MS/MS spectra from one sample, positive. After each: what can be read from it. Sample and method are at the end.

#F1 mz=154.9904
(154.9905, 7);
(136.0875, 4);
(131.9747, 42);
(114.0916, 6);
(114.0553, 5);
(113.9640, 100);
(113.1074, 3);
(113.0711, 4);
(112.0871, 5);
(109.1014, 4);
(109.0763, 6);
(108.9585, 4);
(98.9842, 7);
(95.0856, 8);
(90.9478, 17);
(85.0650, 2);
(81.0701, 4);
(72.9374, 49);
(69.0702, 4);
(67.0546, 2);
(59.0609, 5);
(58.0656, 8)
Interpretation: Likely inorganic or metal-containing ion. (p = 0.80). Retention 309 s.

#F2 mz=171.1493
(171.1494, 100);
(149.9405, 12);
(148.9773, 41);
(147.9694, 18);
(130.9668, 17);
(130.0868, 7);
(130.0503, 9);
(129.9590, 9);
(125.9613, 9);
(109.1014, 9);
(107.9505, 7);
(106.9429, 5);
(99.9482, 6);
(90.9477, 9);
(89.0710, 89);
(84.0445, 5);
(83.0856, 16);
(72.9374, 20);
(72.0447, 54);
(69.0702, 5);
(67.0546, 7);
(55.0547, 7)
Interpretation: Assigned ions: 109.1014 C8H13+, 89.0710 C3H9N2O+, 83.0856 C6H11+, 72.0447 C3H6NO+, 67.0546 C5H7+, 55.0547 C4H7+. Tentatively 3-Cyclohexyl-1,1-dimethylurea, CN(C)C(=O)NC1CCCCC1 (C9H18N2O, [M+H]+). (p = 0.56). Retention 310 s.
Ranked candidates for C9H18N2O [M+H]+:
- 3-Cyclohexyl-1,1-dimethylurea, CN(C)C(=O)NC1CCCCC1 (0.56)
- other (0.44)

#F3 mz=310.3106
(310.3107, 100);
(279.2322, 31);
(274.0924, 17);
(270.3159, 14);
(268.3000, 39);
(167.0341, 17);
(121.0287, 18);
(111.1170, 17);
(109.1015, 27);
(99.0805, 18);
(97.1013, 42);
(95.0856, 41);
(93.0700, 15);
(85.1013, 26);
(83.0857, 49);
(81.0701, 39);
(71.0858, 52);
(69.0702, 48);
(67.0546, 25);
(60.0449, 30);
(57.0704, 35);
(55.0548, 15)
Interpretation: Precursor loses C2H2O to 268.3000. Peaks explained: 83.0857 C6H11+, 71.0858 C5H11+. Tentative composition C20H40NO+. (p = 0.83). Retention 313 s.

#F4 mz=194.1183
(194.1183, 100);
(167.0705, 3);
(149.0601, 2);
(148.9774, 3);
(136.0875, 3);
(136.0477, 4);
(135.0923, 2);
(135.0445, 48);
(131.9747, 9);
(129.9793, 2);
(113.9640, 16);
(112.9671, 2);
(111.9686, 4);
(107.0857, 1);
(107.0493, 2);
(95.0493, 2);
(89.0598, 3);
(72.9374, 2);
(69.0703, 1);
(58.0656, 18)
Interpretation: Precursor loses C3H9N to 135.0445. Main product ions: 135.0445 C8H7O2+, 107.0493 C7H7O+, 95.0493 C6H7O+, 58.0656 C3H8N+. Tentatively (4-carboxyphenyl)methyl-trimethylazanium, C[N+](C)(C)Cc1ccc(C(=O)O)cc1 (C11H16NO2, [M]+). (p = 0.57). Retention 314 s.
Ranked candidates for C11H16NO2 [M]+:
- (4-carboxyphenyl)methyl-trimethylazanium, C[N+](C)(C)Cc1ccc(C(=O)O)cc1 (0.57)
- other (0.43)

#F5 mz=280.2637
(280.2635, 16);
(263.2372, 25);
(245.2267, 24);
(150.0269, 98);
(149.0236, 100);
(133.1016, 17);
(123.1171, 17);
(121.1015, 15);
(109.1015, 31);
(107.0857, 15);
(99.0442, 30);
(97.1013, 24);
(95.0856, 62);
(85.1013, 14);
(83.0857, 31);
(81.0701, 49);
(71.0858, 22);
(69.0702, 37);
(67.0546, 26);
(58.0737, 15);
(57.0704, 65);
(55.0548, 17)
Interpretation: Precursor loses NH3 to 263.2372, H2O + NH3 to 245.2267. Fragment formulas: 95.0856 C7H11+, 81.0701 C6H9+, 69.0702 C5H9+, 57.0704 C4H9+. Tentative composition C18H34NO+. (p = 0.76). Retention 319 s.

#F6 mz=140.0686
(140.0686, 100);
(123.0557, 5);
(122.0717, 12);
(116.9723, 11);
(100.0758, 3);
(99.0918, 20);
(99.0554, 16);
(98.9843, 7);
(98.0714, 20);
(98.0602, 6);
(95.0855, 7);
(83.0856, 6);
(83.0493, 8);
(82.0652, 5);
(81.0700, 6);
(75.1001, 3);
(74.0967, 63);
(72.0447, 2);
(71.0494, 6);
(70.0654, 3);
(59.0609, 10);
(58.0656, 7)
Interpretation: Tentative composition C5H11NNaO2+. This spectrum alone may not be enough to confirm it. Retention 325 s.

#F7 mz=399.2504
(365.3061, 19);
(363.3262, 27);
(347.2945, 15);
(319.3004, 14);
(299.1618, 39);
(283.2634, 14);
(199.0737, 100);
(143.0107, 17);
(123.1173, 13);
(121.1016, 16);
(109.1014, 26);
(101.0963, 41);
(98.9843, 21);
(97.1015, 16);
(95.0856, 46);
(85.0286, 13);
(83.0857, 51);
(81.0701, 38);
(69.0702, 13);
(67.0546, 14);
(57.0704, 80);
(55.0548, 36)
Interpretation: Assigned ions: 199.0737 C6H16O5P+, 83.0857 C6H11+, 57.0704 C4H9+. Tentatively Tri(butoxyethyl)phosphate, CCCCOCCOP(=O)(OCCOCCCC)OCCOCCCC (C18H39O7P, [M+H]+). (p = 0.67). Retention 327 s.
Ranked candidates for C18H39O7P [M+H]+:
- Tri(butoxyethyl)phosphate, CCCCOCCOP(=O)(OCCOCCCC)OCCOCCCC (0.67)
- tris[2-(2-methylpropoxy)ethyl] phosphate, CC(C)COCCOP(=O)(OCCOCC(C)C)OCCOCC(C)C (0.03)
- tris(2-butan-2-yloxyethyl) phosphate, CCC(C)OCCOP(=O)(OCCOC(C)CC)OCCOC(C)CC (0.03)
- other (0.27)

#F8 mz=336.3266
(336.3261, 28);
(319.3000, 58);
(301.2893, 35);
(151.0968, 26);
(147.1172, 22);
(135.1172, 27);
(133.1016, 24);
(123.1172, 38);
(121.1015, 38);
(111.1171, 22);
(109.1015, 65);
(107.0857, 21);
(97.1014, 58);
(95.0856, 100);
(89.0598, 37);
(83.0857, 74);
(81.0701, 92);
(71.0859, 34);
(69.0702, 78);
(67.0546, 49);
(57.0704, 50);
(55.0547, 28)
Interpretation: Precursor loses NH3 to 319.3000, H2O + NH3 to 301.2893. Main product ions: 95.0856 C7H11+, 83.0857 C6H11+, 81.0701 C6H9+, 69.0702 C5H9+. A weak lead: FA 22:2 amide, C22H41NO, [M+H]+. (p = 0.61). Retention 332 s.

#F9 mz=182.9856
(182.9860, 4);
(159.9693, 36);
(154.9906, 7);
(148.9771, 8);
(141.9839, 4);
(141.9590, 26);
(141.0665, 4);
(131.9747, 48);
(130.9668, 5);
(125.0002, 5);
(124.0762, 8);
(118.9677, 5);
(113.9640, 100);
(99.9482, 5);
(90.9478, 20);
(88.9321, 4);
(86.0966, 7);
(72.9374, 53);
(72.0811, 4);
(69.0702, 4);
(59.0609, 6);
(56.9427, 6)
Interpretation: Likely inorganic or metal-containing ion. (p = 0.80). Retention 332 s.

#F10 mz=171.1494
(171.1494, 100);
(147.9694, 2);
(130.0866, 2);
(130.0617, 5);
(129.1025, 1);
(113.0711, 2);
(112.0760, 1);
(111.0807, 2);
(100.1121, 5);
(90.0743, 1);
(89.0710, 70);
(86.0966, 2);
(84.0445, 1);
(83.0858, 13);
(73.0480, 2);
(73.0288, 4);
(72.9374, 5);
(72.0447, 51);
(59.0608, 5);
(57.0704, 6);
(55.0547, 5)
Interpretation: Fragment formulas: 89.0710 C3H9N2O+, 83.0858 C6H11+, 72.0447 C3H6NO+, 57.0704 C4H9+. C9H19N2O+; most likely C9H18N2O as [M+H]+. No structure assigned. (p = 0.88). Retention 339 s.
Ranked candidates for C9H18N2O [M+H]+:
- 3-Cyclohexyl-1,1-dimethylurea, CN(C)C(=O)NC1CCCCC1 (0.27)
- other (0.73)

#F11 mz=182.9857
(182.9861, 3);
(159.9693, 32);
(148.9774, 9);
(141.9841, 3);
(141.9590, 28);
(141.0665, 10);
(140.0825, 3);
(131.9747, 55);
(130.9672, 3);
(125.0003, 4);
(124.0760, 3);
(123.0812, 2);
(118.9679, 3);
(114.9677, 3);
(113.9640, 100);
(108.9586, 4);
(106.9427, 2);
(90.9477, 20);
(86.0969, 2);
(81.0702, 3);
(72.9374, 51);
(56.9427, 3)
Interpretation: Likely inorganic or metal-containing ion. (p = 0.80). Retention 345 s.

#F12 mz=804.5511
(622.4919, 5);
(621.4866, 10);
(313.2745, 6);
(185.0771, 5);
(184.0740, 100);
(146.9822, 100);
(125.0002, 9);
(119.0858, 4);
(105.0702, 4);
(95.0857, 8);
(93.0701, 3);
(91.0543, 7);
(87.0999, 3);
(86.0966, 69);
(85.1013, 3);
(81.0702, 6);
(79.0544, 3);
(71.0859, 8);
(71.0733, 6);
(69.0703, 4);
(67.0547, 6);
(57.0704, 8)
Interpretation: Tentative composition C44H80NNaO8P+. Class: Glycerophospholipids. (p = 0.88). Retention 346 s.

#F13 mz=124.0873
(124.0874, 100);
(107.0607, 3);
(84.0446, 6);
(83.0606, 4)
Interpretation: Precursor loses NH3 to 107.0607. Assigned ions: 107.0607 C6H7N2+, 83.0606 C4H7N2+. Composition C6H10N3+; not identified further. (p = 1.00). Retention 347 s.

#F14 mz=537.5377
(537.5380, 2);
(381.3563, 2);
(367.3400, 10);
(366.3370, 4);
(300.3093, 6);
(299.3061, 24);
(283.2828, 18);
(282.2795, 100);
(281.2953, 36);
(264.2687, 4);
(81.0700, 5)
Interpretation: Fragment formulas: 299.3061 C18H39N2O+, 282.2795 C18H36NO+, 281.2953 C18H37N2+. [M+H]+ of C34H68N2O2; a weak lead is N-[2-(hexadecanoylamino)ethyl]hexadecanamide, CCCCCCCCCCCCCCCC(=O)NCCNC(=O)CCCCCCCCCCCCCCC or something close to it. (p = 0.66). Retention 349 s.
Ranked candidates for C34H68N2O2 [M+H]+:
- N-[2-(hexadecanoylamino)ethyl]hexadecanamide, CCCCCCCCCCCCCCCC(=O)NCCNC(=O)CCCCCCCCCCCCCCC (0.66)
- other (0.34)

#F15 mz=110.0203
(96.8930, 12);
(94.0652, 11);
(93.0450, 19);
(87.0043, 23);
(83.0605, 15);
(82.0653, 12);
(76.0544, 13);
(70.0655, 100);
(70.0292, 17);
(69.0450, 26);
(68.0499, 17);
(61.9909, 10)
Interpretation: By mass alone: 70.0292 C3H4NO+. No confident formula. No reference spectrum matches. Retention 349 s.

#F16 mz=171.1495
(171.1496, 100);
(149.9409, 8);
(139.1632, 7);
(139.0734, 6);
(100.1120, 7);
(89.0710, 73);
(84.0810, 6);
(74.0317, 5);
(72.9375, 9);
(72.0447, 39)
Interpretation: Assigned ions: 89.0710 C3H9N2O+, 72.0447 C3H6NO+. Tentatively 3-Cyclohexyl-1,1-dimethylurea, CN(C)C(=O)NC1CCCCC1 (C9H18N2O, [M+H]+). (p = 0.55). Retention 349 s.
Ranked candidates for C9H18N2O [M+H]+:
- 3-Cyclohexyl-1,1-dimethylurea, CN(C)C(=O)NC1CCCCC1 (0.55)
- other (0.45)

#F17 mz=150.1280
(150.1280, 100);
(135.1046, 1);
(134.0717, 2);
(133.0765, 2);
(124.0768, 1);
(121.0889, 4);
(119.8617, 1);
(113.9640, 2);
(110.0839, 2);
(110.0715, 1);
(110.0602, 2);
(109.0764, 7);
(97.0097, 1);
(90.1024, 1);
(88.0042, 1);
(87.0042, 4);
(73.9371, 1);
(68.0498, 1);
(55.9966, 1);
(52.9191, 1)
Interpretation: Tentative composition C10H16N+. Retention 353 s.

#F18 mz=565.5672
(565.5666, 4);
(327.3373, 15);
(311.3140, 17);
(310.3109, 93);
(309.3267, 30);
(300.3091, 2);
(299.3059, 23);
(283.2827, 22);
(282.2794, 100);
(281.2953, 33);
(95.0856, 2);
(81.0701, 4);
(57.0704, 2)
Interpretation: Peaks explained: 327.3373 C20H43N2O+, 310.3109 C20H40NO+, 309.3267 C20H41N2+, 299.3059 C18H39N2O+, 282.2794 C18H36NO+, 281.2953 C18H37N2+. Likely N-[2-(hexadecanoylamino)ethyl]octadecanamide, CCCCCCCCCCCCCCCCCC(=O)NCCNC(=O)CCCCCCCCCCCCCCC or a close isomer (C36H72N2O2, [M+H]+). (p = 0.73). Retention 354 s.
Ranked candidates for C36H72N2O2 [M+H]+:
- N-[2-(hexadecanoylamino)ethyl]octadecanamide, CCCCCCCCCCCCCCCCCC(=O)NCCNC(=O)CCCCCCCCCCCCCCC (0.73)
- other (0.27)

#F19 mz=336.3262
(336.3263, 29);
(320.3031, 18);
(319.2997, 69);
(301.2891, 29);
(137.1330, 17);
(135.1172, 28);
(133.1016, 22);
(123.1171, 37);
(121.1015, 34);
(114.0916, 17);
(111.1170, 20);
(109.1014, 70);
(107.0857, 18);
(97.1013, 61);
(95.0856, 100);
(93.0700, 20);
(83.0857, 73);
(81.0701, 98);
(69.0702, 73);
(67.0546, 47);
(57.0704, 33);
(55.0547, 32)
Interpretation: Precursor loses NH3 to 319.2997, H2O + NH3 to 301.2891. Peaks explained: 95.0856 C7H11+, 83.0857 C6H11+, 81.0701 C6H9+, 69.0702 C5H9+. A weak lead: FA 22:2 amide, C22H41NO, [M+H]+. (p = 0.61). Retention 356 s.

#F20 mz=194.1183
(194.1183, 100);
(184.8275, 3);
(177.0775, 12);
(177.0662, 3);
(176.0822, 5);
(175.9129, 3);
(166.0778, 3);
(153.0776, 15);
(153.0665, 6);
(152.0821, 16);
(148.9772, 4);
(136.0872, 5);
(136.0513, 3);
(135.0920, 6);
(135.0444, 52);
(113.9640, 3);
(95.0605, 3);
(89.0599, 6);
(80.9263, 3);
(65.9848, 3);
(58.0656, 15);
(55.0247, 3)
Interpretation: Precursor loses C3H9N to 135.0444. Tentative composition C11H16NO2+. This scan alone may not settle the call. (p = 0.89). Retention 356 s.
Ranked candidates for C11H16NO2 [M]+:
- (4-carboxyphenyl)methyl-trimethylazanium, C[N+](C)(C)Cc1ccc(C(=O)O)cc1 (0.34)
- other (0.66)

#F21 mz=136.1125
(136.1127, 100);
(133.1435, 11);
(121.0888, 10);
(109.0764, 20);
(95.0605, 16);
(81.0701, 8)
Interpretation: Tentative composition C9H14N+. Retention 357 s.

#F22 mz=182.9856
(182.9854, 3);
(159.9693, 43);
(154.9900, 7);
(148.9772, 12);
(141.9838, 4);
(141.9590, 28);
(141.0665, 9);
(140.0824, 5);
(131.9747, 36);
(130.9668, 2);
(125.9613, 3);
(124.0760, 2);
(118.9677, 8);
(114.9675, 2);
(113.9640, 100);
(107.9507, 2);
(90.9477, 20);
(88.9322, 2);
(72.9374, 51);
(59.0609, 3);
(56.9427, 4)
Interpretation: Likely inorganic or metal-containing ion. (p = 0.80). Retention 357 s.

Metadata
Organism: Mus musculus
Instrument: Q Exactive
Study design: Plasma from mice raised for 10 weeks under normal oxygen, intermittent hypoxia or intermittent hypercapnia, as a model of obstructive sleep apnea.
Run details: material: blood plasma; time: 10 weeks
Title: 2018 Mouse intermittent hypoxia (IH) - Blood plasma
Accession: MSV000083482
